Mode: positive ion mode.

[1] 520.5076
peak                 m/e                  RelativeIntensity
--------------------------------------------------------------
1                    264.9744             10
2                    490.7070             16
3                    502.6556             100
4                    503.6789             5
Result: Ion formula probably C34H66NO2+. Much of the strong signal is not assigned to this ion. RT = 50.4 min

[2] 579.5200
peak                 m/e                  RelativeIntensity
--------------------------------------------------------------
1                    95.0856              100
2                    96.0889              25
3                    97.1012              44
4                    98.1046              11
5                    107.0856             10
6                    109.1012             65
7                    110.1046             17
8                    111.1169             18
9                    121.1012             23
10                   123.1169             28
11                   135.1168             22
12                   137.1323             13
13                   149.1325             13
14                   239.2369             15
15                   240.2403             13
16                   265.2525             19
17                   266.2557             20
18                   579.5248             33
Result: Small ions: 149.1325 C11H17+, 137.1323 C10H17+, 135.1168 C10H15+, 123.1169 C9H15+, 121.1012 C9H13+, 111.1169 C8H15+, 109.1012 C8H13+, 107.0856 C8H11+, 97.1012 C7H13+, 95.0856 C7H11+. RT = 49.9 min

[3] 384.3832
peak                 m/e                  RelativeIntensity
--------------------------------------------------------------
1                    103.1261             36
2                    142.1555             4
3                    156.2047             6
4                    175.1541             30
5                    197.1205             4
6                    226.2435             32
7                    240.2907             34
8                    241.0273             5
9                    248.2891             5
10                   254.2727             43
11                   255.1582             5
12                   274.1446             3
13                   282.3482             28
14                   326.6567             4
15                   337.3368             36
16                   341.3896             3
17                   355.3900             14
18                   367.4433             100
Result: Ion formula probably C24H50NO2+. Much of the strong signal is not assigned to this ion. RT = 51.0 min

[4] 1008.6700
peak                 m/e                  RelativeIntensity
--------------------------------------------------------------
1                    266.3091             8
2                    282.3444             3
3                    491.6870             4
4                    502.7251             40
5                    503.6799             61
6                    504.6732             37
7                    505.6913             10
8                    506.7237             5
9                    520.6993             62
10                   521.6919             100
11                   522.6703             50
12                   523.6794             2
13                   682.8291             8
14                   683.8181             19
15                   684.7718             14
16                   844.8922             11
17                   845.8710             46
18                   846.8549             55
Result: Ion formula probably C52H96NO17+. What was isolated is the M+2 isotope of that ion. RT = 50.4 min

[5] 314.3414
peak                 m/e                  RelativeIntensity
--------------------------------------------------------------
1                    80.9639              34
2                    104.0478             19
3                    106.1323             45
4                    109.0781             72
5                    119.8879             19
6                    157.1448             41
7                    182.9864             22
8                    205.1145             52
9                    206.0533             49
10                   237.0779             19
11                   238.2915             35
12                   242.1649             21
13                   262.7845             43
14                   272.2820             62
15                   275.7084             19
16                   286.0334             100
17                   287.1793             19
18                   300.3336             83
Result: Ion formula probably C20H44NO+. Much of the strong signal is not assigned to this ion. RT = 49.8 min

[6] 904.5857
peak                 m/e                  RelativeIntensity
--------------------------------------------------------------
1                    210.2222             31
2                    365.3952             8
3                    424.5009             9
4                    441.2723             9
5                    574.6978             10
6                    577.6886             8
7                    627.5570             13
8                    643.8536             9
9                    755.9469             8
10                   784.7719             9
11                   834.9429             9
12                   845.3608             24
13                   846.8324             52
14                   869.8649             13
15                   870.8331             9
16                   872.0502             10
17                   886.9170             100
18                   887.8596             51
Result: Ion formula probably C47H87NO13P+. This ion alone may not settle the call. Much of the strong signal is not assigned to this ion. RT = 50.4 min

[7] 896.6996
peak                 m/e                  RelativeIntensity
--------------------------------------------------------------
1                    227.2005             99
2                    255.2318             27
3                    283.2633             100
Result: [M+NH4]+ of C48H94O13; a weak lead is CCCCCCCCCCCCCCCC(=O)OCCOCCOCCOCCOCCOCCOCCOCCOCCOCCOC(=O)CCCCCCCCCCC or something close to it. Class: Glycerolipids. Confidence 0.59. RT = 50.5 min.
Assigned peaks: 227.2005 C14H27O2+; 255.2318 C16H31O2+; 283.2633 C18H35O2+
Possible structures for C48H94O13 [M+NH4]+ (probability): CCCCCCCCCCCCCCCC(=O)OCCOCCOCCOCCOCCOCCOCCOCCOCCOCCOC(=O)CCCCCCCCCCC, p=59%; not listed, p=41%

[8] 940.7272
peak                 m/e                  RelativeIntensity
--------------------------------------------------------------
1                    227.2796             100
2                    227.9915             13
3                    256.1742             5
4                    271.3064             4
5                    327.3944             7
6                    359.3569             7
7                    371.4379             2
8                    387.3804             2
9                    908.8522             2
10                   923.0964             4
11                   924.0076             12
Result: Ion formula C50H102NO14+; adduct and structure open. This scan alone may not settle the call. Much of the strong signal is not assigned to this ion. RT = 49.6 min

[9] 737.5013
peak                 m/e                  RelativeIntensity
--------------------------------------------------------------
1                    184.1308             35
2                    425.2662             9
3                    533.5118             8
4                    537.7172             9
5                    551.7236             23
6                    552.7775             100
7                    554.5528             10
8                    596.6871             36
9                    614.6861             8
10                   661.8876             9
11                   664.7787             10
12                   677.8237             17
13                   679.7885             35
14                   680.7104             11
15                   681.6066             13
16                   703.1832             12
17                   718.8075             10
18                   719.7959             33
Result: Ion formula probably C37H74N2O10P+. This scan alone may not settle the call. Much of the strong signal is not assigned to this ion. RT = 50.0 min

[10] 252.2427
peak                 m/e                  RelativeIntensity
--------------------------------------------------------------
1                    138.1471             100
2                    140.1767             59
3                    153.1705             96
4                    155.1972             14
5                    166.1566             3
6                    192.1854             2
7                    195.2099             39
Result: Ion formula C15H30N3+; adduct and structure open. This scan alone may not settle the call. Much of the strong signal is not assigned to this ion. RT = 49.8 min

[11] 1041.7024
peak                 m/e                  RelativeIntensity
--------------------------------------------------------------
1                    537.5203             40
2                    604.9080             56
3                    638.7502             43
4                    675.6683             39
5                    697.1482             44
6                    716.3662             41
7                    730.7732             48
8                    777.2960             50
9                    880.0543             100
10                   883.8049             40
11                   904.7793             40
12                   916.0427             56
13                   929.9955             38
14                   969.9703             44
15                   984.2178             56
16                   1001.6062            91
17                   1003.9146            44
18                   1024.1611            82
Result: Ion formula probably C52H101N2O18+. This ion alone may not settle the call. Much of the strong signal is not assigned to this ion. RT = 50.3 min

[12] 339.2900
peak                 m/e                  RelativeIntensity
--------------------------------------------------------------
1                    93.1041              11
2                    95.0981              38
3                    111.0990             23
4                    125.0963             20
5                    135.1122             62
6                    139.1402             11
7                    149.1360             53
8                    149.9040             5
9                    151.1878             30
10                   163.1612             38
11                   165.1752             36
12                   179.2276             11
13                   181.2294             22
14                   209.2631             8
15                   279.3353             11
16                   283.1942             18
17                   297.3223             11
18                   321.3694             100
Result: Ion formula C21H39O3+; adduct and structure open. This scan alone may not settle the call. RT = 50.1 min

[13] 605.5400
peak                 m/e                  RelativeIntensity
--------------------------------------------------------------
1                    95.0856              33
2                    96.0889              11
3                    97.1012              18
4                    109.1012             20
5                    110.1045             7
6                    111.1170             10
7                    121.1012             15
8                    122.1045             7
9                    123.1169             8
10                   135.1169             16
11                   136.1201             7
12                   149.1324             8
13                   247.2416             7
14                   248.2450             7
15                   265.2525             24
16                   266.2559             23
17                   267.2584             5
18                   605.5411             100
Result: Small ions: 149.1324 C11H17+, 135.1169 C10H15+, 123.1169 C9H15+, 121.1012 C9H13+, 111.1170 C8H15+, 109.1012 C8H13+, 97.1012 C7H13+, 95.0856 C7H11+. RT = 50.7 min

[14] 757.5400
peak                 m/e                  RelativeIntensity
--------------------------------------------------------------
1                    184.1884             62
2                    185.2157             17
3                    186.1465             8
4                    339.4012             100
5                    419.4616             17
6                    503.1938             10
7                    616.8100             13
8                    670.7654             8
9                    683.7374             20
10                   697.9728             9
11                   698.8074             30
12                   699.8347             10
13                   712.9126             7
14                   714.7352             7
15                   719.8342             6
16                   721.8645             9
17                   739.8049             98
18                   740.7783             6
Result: Ion formula probably C42H78O9P+. This scan alone may not settle the call. Much of the strong signal is not assigned to this ion. RT = 49.7 min

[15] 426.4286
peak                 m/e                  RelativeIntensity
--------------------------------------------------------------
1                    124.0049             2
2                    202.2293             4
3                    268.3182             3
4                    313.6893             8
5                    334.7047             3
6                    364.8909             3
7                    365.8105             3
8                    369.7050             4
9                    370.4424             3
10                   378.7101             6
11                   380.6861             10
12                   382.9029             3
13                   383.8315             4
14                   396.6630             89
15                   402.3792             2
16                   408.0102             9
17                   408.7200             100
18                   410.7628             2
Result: Ion formula probably C27H56NO2+. This scan alone may not settle the call. Much of the strong signal is not assigned to this ion. RT = 50.9 min

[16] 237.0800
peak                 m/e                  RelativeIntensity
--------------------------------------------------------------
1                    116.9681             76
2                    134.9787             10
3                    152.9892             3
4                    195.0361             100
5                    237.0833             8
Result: Reads as calcium adduct ion (CaC8H21O3S+). Confidence 0.93. RT = 50.8 min

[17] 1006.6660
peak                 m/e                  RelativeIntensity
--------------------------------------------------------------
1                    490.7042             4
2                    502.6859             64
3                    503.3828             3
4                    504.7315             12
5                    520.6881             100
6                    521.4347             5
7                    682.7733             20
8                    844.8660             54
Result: Ion formula C52H96NO17+; adduct and structure open. This scan alone may not settle the call. Much of the strong signal is not assigned to this ion. RT = 50.3 min

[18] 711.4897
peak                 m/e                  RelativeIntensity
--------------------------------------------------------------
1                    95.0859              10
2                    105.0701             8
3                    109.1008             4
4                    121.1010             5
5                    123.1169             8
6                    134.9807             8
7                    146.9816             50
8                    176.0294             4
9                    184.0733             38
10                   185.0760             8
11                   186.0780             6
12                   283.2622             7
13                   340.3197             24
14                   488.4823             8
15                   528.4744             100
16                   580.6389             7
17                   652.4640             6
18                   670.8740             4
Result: Small ions: 123.1169 C9H15+, 121.1010 C9H13+, 105.0701 C8H9+, 95.0859 C7H11+. RT = 49.5 min

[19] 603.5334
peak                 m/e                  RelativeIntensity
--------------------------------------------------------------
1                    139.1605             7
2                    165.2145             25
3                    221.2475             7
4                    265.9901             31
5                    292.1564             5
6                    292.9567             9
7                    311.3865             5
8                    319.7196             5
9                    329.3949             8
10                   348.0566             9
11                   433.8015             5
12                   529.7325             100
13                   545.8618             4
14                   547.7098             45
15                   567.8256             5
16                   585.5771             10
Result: Ion formula C39H71O4+; adduct and structure open. This scan alone may not settle the call. RT = 51.0 min

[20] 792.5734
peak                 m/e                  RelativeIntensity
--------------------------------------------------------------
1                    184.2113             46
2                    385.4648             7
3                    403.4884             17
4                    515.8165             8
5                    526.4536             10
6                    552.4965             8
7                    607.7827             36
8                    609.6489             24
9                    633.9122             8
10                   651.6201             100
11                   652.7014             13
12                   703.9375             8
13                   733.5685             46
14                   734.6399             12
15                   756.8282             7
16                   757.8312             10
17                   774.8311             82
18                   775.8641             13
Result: Tentatively the lipid PS 36:0 (C42H82NO10P, [M+H]+). Much of the strong signal is not assigned to this ion. RT = 50.0 min

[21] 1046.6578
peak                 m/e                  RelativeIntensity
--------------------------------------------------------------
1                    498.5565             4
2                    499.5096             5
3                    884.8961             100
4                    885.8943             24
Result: Ion formula probably C52H97NNaO18+. This scan alone may not settle the call. RT = 50.4 min

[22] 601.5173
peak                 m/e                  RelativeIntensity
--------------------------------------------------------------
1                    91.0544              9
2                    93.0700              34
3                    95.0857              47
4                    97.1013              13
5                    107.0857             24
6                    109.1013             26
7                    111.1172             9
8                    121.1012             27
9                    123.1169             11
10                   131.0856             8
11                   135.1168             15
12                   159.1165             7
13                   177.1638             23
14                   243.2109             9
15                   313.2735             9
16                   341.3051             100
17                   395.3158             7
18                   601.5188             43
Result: Ion formula probably C39H69O4+. RT = 50.4 min.
Assigned peaks: 91.0544 C7H7+; 93.0700 C7H9+; 95.0857 C7H11+; 97.1013 C7H13+; 107.0857 C8H11+; 109.1013 C8H13+; 111.1172 C8H15+; 121.1012 C9H13+; 123.1169 C9H15+; 131.0856 C10H11+; 135.1168 C10H15+; 159.1165 C12H15+; 177.1638 C13H21+; 243.2109 C18H27+; 313.2735 C19H37O3+; 341.3051 C21H41O3+; 395.3158 C24H43O4+; 601.5188 precursor

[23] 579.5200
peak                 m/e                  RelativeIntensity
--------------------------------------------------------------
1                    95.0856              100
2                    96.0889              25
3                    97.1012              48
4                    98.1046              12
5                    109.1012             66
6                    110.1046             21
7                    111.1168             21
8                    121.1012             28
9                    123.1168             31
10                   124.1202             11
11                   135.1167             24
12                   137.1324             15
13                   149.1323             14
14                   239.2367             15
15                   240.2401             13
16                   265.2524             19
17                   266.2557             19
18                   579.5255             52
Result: Small ions: 149.1323 C11H17+, 137.1324 C10H17+, 135.1167 C10H15+, 123.1168 C9H15+, 121.1012 C9H13+, 111.1168 C8H15+, 109.1012 C8H13+, 97.1012 C7H13+, 95.0856 C7H11+. RT = 51.0 min

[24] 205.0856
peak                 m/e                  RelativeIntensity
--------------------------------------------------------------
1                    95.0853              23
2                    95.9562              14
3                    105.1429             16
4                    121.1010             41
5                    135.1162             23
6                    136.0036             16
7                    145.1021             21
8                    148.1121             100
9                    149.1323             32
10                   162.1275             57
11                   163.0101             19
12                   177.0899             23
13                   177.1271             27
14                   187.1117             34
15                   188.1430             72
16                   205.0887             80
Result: Ion formula probably C12H13O3+. This spectrum alone may not be enough to confirm it. RT = 49.8 min

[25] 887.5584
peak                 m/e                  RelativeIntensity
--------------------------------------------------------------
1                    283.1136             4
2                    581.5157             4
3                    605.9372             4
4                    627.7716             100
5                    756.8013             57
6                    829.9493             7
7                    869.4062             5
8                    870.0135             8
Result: Ion formula probably C47H84O13P+. This scan alone may not settle the call. Much of the strong signal is not assigned to this ion. RT = 50.5 min

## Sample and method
Organism or sample type: Homo sapiens
Acquired on: LTQ Orbitrap Velos
Preparation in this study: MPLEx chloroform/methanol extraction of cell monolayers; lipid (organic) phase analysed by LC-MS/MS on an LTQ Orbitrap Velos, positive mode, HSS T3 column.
Material: primary human airway epithelial cells
Treatment: icMERS-CoV infection
Method: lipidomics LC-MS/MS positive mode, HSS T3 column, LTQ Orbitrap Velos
Time: 36 h
Project: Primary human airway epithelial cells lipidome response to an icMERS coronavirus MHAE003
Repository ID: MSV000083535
